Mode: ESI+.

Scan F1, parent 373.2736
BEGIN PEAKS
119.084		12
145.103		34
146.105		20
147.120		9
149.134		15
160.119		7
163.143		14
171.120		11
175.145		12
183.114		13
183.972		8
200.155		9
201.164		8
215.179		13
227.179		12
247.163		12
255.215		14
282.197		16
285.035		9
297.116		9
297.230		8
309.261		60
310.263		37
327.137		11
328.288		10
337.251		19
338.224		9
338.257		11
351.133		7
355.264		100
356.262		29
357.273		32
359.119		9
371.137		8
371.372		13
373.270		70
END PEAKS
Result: Neutral losses: H2O to 355.264, 2 H2O to 337.251. Small ions: 145.103 C11H13+. No confident formula. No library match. Elutes at 357 s.

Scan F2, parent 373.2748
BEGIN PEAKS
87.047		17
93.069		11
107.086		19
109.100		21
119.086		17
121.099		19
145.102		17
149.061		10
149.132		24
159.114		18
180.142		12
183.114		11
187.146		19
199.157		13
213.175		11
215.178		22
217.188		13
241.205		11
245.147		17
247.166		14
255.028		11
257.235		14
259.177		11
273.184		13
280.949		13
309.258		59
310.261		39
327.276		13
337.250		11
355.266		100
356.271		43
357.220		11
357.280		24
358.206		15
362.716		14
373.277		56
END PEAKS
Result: Neutral losses: H2O to 355.266, CH2O2 + H2O to 309.258. The ion is C24H37O3+. Elutes at 358 s.

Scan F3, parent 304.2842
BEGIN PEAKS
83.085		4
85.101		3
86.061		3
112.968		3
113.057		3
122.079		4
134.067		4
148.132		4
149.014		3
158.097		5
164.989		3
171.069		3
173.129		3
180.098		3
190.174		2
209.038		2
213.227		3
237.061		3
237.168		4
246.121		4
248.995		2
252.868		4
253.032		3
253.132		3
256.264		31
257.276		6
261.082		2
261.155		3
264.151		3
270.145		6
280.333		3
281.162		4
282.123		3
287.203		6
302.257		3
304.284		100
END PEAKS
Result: Best ion formula, uncertain: C17H38NO3+. A better scan would help confirm this. Elutes at 358 s.

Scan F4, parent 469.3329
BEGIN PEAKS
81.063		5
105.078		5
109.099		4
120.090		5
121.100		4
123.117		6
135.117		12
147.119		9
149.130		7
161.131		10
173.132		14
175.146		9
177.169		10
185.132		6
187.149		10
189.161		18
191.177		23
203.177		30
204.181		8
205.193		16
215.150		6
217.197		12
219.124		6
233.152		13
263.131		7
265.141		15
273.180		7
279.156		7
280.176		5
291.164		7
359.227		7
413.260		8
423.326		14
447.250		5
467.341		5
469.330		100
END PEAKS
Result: Neutral losses: CH2O2 to 423.326. Best ion formula, uncertain: C30H45O4+. Elutes at 358 s.

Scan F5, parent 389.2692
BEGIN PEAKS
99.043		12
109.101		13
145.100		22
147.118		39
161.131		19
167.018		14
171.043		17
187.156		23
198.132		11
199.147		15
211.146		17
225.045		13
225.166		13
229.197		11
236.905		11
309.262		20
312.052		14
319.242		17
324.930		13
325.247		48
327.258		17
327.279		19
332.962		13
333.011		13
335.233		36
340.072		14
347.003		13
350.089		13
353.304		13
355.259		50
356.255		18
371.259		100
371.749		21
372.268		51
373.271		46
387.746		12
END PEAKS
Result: Neutral losses: H2O to 371.259. Ion C24H37O4+, likely [M+H]+ of C24H36O4; structure open. Elutes at 363 s.

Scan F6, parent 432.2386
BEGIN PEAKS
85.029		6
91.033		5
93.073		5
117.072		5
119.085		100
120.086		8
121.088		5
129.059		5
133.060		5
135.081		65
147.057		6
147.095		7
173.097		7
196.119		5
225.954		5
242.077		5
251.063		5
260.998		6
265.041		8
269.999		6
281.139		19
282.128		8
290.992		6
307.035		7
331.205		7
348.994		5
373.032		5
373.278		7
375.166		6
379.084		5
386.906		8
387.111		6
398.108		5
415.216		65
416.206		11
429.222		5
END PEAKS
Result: Main product ions: 415.216 C24H31O6+, 281.139 C15H21O5+, 135.081 C9H11O+, 119.085 C9H11+. Best ion formula, uncertain: C24H34NO6+. (p = 0.90). Elutes at 369 s.

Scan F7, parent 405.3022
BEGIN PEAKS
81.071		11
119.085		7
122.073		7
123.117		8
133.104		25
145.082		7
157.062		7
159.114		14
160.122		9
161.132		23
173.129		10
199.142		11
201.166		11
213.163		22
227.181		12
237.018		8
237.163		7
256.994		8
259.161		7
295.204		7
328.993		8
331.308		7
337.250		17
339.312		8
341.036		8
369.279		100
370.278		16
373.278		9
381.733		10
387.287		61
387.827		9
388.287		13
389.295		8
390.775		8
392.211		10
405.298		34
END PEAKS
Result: Best ion formula, uncertain: C25H41O4+. Likely class: Steroids and steroid derivatives. (p = 0.81). Elutes at 369 s.
Possible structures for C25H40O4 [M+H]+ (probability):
  7% COC(=O)CCC(C)C1CCC2C3CCC4CC(=O)CCC4(C)C3CC(O)C12C
  6% COC(=O)CCC(C)C1CCC2C3C(=O)CC4CC(O)CCC4(C)C3CCC12C
  3% 7b-Hydroxy-3-oxo-5b-cholan-24-oate, COC(=O)CCC(C)C1CCC2C3C(O)CC4CC(=O)CCC4(C)C3CCC12C
  84% other

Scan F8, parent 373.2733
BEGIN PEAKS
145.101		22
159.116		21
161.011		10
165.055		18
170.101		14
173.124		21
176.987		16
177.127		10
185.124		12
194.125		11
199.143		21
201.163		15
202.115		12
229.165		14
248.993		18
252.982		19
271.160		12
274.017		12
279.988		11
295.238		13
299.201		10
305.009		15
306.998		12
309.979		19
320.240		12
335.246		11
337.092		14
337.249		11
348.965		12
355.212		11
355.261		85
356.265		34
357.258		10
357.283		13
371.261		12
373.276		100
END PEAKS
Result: Neutral losses: H2O to 355.261. The ion is C24H37O3+. Much of the strong signal is not assigned to this ion. Elutes at 370 s.

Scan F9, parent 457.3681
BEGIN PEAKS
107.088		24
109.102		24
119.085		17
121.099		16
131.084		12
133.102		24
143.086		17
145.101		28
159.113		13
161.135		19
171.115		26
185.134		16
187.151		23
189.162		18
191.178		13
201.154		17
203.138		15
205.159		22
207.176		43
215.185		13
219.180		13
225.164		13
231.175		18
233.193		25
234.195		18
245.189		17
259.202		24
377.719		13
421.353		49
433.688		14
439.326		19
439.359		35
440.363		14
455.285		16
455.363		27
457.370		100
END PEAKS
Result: Neutral losses: H2O to 439.359. Peaks explained: 439.359 C30H47O2+, 207.176 C14H23O+, 145.101 C11H13+, 133.102 C10H13+. The ion is C30H49O3+. Elutes at 371 s.

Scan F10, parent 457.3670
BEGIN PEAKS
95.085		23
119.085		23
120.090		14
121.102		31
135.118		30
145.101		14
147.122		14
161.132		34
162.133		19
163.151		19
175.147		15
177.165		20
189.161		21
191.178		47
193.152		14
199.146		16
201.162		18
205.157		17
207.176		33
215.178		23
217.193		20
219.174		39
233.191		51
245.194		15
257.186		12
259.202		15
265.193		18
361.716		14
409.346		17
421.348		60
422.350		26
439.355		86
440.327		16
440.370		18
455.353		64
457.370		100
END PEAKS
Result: Neutral losses: H2O to 439.355, 2 H2O to 421.348. Ion C30H49O3+, likely [M+H]+ of C30H48O3; structure open. Elutes at 372 s.

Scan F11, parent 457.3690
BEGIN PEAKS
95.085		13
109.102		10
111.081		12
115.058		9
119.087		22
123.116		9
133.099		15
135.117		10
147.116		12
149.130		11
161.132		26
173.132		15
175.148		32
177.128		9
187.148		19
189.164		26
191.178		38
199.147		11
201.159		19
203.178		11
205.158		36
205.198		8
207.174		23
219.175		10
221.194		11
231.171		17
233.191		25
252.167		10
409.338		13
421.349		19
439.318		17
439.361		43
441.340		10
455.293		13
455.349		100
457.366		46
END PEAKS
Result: Neutral losses: 2 H2O to 421.349. Ion C30H49O3+, likely [M+H]+ of C30H48O3; structure open. (p = 0.91). Elutes at 373 s.

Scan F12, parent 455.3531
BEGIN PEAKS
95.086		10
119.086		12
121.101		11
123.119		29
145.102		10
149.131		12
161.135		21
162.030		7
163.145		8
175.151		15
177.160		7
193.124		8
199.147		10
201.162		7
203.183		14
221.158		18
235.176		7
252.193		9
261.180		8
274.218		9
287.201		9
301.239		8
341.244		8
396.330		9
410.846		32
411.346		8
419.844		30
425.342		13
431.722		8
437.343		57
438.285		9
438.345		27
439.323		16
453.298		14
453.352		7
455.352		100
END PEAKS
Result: Neutral losses: H2O to 437.343, CH2O to 425.342. The ion is C30H47O3+. Elutes at 376 s.

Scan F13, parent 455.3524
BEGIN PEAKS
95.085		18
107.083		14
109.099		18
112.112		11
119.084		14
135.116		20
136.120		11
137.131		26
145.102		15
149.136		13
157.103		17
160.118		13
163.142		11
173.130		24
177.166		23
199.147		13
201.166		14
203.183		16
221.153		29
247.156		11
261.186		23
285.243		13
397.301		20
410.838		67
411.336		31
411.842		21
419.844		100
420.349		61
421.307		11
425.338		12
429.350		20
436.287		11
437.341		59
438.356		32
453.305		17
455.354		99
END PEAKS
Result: Neutral losses: H2O to 437.341. The ion is C30H47O3+. Much of the strong signal is not assigned to this ion. Elutes at 378 s.

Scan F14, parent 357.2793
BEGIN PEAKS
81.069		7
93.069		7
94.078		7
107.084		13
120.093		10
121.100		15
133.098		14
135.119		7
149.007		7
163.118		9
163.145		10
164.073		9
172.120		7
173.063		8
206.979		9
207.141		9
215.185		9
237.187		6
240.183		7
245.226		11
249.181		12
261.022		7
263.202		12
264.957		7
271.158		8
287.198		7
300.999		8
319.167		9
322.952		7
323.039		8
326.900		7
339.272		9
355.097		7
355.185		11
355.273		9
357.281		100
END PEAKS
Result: Best ion formula, uncertain: C24H37O2+. Elutes at 378 s.

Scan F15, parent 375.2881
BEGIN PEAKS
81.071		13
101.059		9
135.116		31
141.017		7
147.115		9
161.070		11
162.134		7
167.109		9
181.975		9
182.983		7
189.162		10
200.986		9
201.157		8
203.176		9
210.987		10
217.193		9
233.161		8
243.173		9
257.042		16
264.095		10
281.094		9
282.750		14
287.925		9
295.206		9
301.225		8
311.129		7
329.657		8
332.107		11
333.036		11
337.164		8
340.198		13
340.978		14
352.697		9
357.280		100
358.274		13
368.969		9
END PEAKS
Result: Neutral losses: H2O to 357.280. Best ion formula, uncertain: C24H39O3+. (p = 0.87). Elutes at 379 s.

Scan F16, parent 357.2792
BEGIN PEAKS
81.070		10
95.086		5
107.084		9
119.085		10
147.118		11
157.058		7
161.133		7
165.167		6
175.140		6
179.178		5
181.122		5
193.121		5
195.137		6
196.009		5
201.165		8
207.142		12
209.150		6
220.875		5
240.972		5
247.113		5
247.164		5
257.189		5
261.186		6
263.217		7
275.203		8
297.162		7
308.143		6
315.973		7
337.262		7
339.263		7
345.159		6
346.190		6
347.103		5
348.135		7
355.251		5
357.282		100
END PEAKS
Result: Fragments: 201.165 C15H21+, 195.137 C12H19O2+, 161.133 C12H17+, 147.118 C11H15+, 119.085 C9H11+, 81.070 C6H9+. Best ion formula, uncertain: C24H37O2+. Elutes at 380 s.

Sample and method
Species: Mus musculus
Mass spectrometer: maXis
Sample: material: cecum
Data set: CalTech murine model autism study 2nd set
